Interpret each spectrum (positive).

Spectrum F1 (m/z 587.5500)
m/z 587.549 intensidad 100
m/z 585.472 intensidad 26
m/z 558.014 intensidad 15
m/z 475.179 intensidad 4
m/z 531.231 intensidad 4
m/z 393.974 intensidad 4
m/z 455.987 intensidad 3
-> Composition C36H72N2NaO2+; not identified further. This ion alone may not settle the call. Elutes at 9.9 min.

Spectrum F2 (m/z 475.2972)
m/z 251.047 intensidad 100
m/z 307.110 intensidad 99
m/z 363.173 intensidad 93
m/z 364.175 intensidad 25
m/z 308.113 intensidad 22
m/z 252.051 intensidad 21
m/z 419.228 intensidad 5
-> C28H44O4P+; most likely C28H43O4P as [M+H]+. No structure assigned. Class: Organic phosphoric acids and derivatives. Elutes at 8.5 min.
Peak assignments: 363.173 C20H28O4P+; 307.110 C16H20O4P+; 251.047 C12H12O4P+
Chance of each structure for C28H43O4P [M+H]+: 0.30 bis(2,4-ditert-butylphenyl) hydrogen phosphate, CC(C)(C)c1ccc(OP(=O)(O)Oc2ccc(C(C)(C)C)cc2C(C)(C)C)c(C(C)(C)C)c1; 0.07 bis(2,6-ditert-butylphenyl) hydrogen phosphate, CC(C)(C)c1cccc(C(C)(C)C)c1OP(=O)(O)Oc1c(C(C)(C)C)cccc1C(C)(C)C; 0.04 CC(C)(C)CC(C)(C)c1ccc(OP(=O)(O)Oc2ccc(C(C)(C)CC(C)(C)C)cc2)cc1; 0.03 bis(3,5-ditert-butylphenyl) hydrogen phosphate, CC(C)(C)c1cc(OP(=O)(O)Oc2cc(C(C)(C)C)cc(C(C)(C)C)c2)cc(C(C)(C)C)c1; 0.56 none of these

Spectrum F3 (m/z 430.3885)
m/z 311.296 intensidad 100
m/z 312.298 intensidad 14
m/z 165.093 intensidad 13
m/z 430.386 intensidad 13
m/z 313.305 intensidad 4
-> Composition C25H52NO4+; not identified further. This scan alone may not settle the call. Elutes at 7.5 min.
Peak assignments: 430.386 precursor; 311.296 C20H39O2+; 165.093 C10H13O2+

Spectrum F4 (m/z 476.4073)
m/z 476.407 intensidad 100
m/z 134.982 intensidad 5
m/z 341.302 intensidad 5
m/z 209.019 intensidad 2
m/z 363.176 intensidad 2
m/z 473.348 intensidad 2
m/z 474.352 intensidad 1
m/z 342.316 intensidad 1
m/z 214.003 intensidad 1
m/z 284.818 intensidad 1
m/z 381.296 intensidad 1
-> Composition C28H55NNaO3+; not identified further. This ion alone may not settle the call. Elutes at 9.3 min.

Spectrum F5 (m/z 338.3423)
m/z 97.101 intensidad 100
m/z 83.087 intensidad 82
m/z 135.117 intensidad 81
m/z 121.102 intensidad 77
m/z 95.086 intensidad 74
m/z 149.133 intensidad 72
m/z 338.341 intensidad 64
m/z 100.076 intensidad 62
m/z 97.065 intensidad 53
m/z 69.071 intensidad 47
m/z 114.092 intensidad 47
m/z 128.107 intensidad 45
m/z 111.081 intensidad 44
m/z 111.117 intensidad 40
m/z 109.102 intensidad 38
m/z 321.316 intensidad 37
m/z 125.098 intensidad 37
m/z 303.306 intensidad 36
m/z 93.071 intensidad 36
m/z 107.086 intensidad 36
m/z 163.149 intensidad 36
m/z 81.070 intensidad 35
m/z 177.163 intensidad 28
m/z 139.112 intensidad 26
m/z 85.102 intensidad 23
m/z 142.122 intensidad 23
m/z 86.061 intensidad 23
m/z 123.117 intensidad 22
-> C22H44NO+; most likely C22H43NO as [M+H]+. No structure assigned. Class: Fatty Acyls. Elutes at 9.3 min.
Peak assignments: 338.341 precursor; 321.316 C22H41O+; 303.306 C22H39+; 163.149 C12H19+; 149.133 C11H17+; 139.112 C9H15O+; 135.117 C10H15+; 128.107 C7H14NO+; 125.098 C8H13O+; 123.117 C9H15+; 121.102 C9H13+; 114.092 C6H12NO+; 111.117 C8H15+; 111.081 C7H11O+; 109.102 C8H13+; 107.086 C8H11+; 100.076 C5H10NO+; 97.101 C7H13+; 97.065 C6H9O+; 95.086 C7H11+; 93.071 C7H9+; 86.061 C4H8NO+; 85.102 C6H13+; 83.087 C6H11+; 81.070 C6H9+

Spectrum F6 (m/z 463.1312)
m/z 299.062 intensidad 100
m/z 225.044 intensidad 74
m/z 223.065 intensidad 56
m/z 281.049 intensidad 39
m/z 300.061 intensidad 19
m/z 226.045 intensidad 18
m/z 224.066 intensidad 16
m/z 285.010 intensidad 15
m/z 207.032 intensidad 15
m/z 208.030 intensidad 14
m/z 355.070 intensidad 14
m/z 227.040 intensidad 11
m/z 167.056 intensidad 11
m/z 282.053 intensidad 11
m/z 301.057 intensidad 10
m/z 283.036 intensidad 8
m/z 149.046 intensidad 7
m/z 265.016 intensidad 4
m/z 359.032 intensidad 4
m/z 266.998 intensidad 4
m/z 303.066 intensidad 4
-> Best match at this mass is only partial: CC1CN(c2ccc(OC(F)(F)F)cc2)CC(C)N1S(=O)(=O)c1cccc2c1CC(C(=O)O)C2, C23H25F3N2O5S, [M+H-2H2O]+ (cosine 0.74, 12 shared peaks). Elutes at 7.9 min.

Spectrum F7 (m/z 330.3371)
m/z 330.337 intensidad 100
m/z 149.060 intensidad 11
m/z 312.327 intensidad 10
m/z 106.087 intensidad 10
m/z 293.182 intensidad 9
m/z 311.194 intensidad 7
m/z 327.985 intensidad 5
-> Composition C20H44NO2+; not identified further. Elutes at 6.5 min.

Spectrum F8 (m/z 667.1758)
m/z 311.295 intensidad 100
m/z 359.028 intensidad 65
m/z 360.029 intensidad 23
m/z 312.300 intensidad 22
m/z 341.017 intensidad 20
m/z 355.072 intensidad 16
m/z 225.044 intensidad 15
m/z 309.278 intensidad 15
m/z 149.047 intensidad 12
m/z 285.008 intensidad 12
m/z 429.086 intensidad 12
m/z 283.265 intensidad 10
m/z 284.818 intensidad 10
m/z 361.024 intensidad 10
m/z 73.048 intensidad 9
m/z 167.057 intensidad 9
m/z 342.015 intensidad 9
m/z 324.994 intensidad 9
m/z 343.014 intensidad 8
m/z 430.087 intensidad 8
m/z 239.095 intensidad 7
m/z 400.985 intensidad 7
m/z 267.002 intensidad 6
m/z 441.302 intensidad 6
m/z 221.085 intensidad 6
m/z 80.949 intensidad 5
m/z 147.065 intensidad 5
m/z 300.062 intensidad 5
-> Likely siloxane background ion. Elutes at 9.6 min.

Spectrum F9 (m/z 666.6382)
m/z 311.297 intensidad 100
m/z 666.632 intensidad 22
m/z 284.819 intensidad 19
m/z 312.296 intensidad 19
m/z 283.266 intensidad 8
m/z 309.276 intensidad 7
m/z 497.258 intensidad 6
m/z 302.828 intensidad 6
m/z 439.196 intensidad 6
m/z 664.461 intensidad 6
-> Likely siloxane background ion. This scan alone may not settle the call. Elutes at 9.7 min.

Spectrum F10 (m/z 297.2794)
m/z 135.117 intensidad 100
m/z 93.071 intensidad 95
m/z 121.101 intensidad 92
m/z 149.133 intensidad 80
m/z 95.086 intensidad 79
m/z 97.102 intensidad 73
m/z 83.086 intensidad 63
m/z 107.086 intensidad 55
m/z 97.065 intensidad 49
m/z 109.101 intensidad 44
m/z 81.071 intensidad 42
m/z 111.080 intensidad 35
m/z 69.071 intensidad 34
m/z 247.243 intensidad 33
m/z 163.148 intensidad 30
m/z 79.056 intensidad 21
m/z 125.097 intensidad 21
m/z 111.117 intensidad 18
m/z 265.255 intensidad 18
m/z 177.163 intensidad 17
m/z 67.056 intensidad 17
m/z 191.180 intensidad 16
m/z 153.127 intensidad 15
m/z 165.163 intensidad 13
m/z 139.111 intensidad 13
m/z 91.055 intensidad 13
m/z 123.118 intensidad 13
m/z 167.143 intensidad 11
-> C19H37O2+; most likely C19H36O2 as [M+H]+. No structure assigned. Class: Fatty Acyls. Elutes at 8.2 min.
Peak assignments: 265.255 C18H33O+; 247.243 C18H31+; 167.143 C11H19O+; 163.148 C12H19+; 153.127 C10H17O+; 149.133 C11H17+; 135.117 C10H15+; 125.097 C8H13O+; 123.118 C9H15+; 121.101 C9H13+; 111.117 C8H15+; 111.080 C7H11O+; 109.101 C8H13+; 107.086 C8H11+; 97.102 C7H13+; 97.065 C6H9O+; 95.086 C7H11+; 93.071 C7H9+; 91.055 C7H7+; 83.086 C6H11+; 81.071 C6H9+; 79.056 C6H7+; 69.071 C5H9+

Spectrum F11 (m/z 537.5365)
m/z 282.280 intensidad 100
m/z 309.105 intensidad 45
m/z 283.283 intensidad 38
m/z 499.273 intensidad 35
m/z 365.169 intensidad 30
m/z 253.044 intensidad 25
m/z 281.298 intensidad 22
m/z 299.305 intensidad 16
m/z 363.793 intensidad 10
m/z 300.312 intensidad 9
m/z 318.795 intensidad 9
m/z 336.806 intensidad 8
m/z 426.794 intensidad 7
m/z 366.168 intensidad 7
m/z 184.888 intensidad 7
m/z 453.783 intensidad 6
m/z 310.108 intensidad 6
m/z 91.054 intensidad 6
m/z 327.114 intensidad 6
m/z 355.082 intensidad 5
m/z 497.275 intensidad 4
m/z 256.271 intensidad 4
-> Likely N-[2-(hexadecanoylamino)ethyl]hexadecanamide, CCCCCCCCCCCCCCCC(=O)NCCNC(=O)CCCCCCCCCCCCCCC or a close isomer (C34H68N2O2, [M+H]+). Much of the strong signal is not assigned to this ion. Elutes at 9.8 min.

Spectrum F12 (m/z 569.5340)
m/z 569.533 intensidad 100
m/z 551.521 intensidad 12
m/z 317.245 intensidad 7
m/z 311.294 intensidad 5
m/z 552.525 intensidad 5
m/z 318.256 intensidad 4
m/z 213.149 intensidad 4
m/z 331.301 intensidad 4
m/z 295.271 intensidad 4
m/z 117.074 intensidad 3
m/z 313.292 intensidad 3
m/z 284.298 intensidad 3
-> Likely inorganic or metal-containing ion. This scan alone may not settle the call. Elutes at 8.5 min.

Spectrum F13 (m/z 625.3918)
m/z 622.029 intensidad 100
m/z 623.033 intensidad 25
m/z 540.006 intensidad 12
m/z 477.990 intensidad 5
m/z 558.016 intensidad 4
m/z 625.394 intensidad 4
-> Best ion formula, uncertain: C34H57O10+. The call may need more than this one scan. Much of the strong signal is not assigned to this ion. Elutes at 6.8 min.

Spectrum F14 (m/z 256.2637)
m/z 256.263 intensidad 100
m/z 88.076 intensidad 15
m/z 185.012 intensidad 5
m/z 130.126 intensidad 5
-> C16H34NO+; most likely C16H33NO as [M+H]+. No structure assigned. Elutes at 7.9 min.
Peak assignments: 256.263 precursor; 88.076 C4H10NO+
Chance of each structure for C16H33NO [M+H]+: 0.27 Palmitamide, CCCCCCCCCCCCCCCC(N)=O; 0.04 5-methyl-N-(7-methyloctyl)hexanamide, CC(C)CCCCCCNC(=O)CCCC(C)C; 0.69 none of these

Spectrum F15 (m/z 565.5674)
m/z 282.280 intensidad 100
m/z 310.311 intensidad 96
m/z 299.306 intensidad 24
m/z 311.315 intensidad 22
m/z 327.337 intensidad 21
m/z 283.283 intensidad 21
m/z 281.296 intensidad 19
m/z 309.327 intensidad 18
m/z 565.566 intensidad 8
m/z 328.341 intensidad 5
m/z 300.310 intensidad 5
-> Likely N-[2-(hexadecanoylamino)ethyl]octadecanamide, CCCCCCCCCCCCCCCCCC(=O)NCCNC(=O)CCCCCCCCCCCCCCC or a close isomer (C36H72N2O2, [M+H]+). Class: Fatty Acyls. Elutes at 10.1 min.
Peak assignments: 565.566 precursor; 327.337 C20H43N2O+; 310.311 C20H40NO+; 309.327 C20H41N2+; 299.306 C18H39N2O+; 282.280 C18H36NO+; 281.296 C18H37N2+
Chance of each structure for C36H72N2O2 [M+H]+: 0.73 N-[2-(hexadecanoylamino)ethyl]octadecanamide, CCCCCCCCCCCCCCCCCC(=O)NCCNC(=O)CCCCCCCCCCCCCCC; 0.27 none of these

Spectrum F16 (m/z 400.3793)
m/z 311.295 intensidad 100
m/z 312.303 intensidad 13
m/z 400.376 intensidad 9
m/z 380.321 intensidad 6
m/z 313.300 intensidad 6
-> Tentatively 2-hydroxyethyl-dimethyl-(2-octadecanoyloxyethyl)azanium, CCCCCCCCCCCCCCCCCC(=O)OCC[N+](C)(C)CCO or a related isomer (C24H50NO3, [M]+). Elutes at 7.7 min.
Peak assignments: 400.376 precursor; 311.295 C20H39O2+
Chance of each structure for C24H50NO3 [M]+: 0.59 2-hydroxyethyl-dimethyl-(2-octadecanoyloxyethyl)azanium, CCCCCCCCCCCCCCCCCC(=O)OCC[N+](C)(C)CCO; 0.41 none of these

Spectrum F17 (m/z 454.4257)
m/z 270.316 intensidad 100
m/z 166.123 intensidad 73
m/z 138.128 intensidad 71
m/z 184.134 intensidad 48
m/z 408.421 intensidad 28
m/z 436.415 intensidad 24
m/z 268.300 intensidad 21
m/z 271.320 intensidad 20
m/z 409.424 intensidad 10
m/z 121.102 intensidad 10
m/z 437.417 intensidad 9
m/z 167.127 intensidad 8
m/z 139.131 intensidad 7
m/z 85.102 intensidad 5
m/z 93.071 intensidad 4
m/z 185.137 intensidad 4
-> Tentatively 10-(octadecylamino)-10-oxodecanoic acid, CCCCCCCCCCCCCCCCCCNC(=O)CCCCCCCCC(=O)O or a related isomer (C28H55NO3, [M+H]+). Class: Fatty Acyls. Elutes at 9.3 min.
Peak assignments: 436.415 C28H54NO2+; 408.421 C27H54NO+; 270.316 C18H40N+; 268.300 C18H38N+; 184.134 C10H18NO2+; 166.123 C10H16NO+; 138.128 C9H16N+; 121.102 C9H13+; 93.071 C7H9+; 85.102 C6H13+
Chance of each structure for C28H55NO3 [M+H]+: 0.69 10-(octadecylamino)-10-oxodecanoic acid, CCCCCCCCCCCCCCCCCCNC(=O)CCCCCCCCC(=O)O; 0.31 none of these

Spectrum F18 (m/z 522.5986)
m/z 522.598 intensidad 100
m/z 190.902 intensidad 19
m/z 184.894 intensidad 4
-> Best ion formula, uncertain: C36H76N+. This scan alone may not settle the call. Elutes at 10.1 min.

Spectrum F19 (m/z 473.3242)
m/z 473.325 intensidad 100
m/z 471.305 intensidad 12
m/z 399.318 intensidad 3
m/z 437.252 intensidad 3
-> Composition C27H46NaO5+; not identified further. This scan alone may not settle the call. Elutes at 6.2 min.

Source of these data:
Species: Acinonyx jubatus
MS platform: maXis
Preparation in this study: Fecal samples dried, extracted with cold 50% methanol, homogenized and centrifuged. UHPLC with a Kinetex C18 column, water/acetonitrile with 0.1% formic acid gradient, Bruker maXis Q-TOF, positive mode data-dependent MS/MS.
Material: feces
Extract: 50% methanol
Treatment: diet transition phase 2
Method: C18 UHPLC, maXis Q-TOF, positive mode
Dataset: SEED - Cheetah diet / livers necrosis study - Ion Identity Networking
